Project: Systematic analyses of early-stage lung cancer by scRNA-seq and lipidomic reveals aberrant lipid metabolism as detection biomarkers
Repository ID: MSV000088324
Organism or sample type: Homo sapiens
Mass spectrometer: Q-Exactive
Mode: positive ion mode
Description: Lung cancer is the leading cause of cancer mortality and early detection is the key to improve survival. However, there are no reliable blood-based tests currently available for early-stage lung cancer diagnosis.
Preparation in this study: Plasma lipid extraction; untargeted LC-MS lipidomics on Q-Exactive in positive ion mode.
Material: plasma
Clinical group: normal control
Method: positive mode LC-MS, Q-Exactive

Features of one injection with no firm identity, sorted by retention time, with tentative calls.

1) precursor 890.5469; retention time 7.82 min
{"moz": [86.0971, 91.9325, 125.0005, 184.0737, 890.5386], "intensity": [17, 5, 11, 100, 14], "label": ["C5H12N+", "", "", "", ""]}
-> Best ion formula, uncertain: C47H82NNaO11P+. Another ion of the same compound would help confirm this. (p = 0.51)

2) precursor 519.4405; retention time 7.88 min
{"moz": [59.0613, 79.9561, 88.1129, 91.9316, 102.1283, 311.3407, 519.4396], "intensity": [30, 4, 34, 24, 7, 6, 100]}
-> Composition C31H60NaO4+; not identified further. Another ion of the same compound would help confirm this.

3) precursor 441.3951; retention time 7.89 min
{"moz": [53.9609, 57.0708, 59.0613, 71.0863, 85.1018, 88.1123, 91.9304, 101.0602, 111.0446, 122.0334, 129.0552, 147.0655, 198.2089], "intensity": [6, 40, 100, 43, 14, 7, 8, 46, 35, 6, 35, 32, 6], "label": ["", "C4H9+", "", "C5H11+", "C6H13+", "", "", "C5H9O2+", "C6H7O2+", "", "C6H9O3+", "C6H11O4+", ""]}
-> Ion C27H53O4+, likely [M+H]+ of C27H52O4; structure open. Likely class: Fatty Acyls. (p = 0.90).
Structure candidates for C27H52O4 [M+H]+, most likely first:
- CCCCCCCCCCCCCOC(=O)CCCCC(=O)OCCCCCCCC (in silico) (0.14)
- other (0.86)

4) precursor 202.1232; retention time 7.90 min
{"moz": [174.0916, 175.0953, 202.1229], "intensity": [44, 4, 100], "label": ["C11H12NO+ (loss of C2H4)", "", "C13H16NO+ (precursor)"]}
-> [M+H]+ of C13H15NO; best candidate, uncertain: 6-ethoxy-2,4-dimethylquinoline, CCOc1ccc2nc(C)cc(C)c2c1. Likely class: Quinolines and derivatives. (p = 0.67).
Structure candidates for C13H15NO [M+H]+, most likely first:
- 6-ethoxy-2,4-dimethylquinoline, CCOc1ccc2nc(C)cc(C)c2c1 (0.67)
- other (0.33)

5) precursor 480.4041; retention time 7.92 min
{"moz": [59.0613, 73.0291, 88.1128, 89.0604, 89.1159, 91.9277, 91.9336, 98.0971, 101.0414, 156.1386, 174.1492, 415.3284, 480.4035], "intensity": [5, 3, 35, 4, 5, 6, 9, 5, 2, 16, 48, 2, 100], "label": ["", "C3H5O2+", "C5H14N+", "", "", "", "", "C6H12N+", "", "C9H18NO+", "C9H20NO2+", "", "C27H55NNaO4+ (precursor)"]}
-> Ion C27H55NNaO4+, likely [M+Na]+ of C27H55NO4; structure open. Likely class: Fatty Acyls. Another ion of the same compound would help confirm this. (p = 0.87)

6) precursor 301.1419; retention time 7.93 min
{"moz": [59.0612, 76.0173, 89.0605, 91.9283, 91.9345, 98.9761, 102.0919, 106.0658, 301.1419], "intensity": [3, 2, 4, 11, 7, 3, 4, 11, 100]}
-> Small ions: 106.0658 C7H8N+, 89.0605 C4H9O2+, 59.0612 C2H7N2+.

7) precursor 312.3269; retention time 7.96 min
{"moz": [59.0500, 81.0705, 88.0765, 91.9316, 95.0865, 103.0760, 254.2497, 312.3273], "intensity": [3, 3, 3, 5, 4, 5, 4, 100], "label": ["C3H7O+", "C6H9+", "C4H10NO+", "", "C7H11+", "", "C16H32NO+ (loss of C4H10)", "C20H42NO+ (precursor)"]}
-> Best ion formula, uncertain: C20H42NO+. A better scan would help confirm this. (p = 0.87).
Structure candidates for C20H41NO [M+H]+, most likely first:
- N-octadecan-2-ylacetamide, CCCCCCCCCCCCCCCCC(C)NC(C)=O (0.10)
- N-octadecylacetamide, CCCCCCCCCCCCCCCCCCNC(C)=O (0.08)
- 2-(octadecan-4-ylamino)acetaldehyde, CCCCCCCCCCCCCCC(CCC)NCC=O (0.04)
- other (0.78)

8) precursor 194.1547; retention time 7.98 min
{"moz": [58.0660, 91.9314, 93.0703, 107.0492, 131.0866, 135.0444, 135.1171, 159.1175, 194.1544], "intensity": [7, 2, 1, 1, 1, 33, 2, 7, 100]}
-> Ion C12H20NO+, likely [M+H]+ of C12H19NO; structure open.
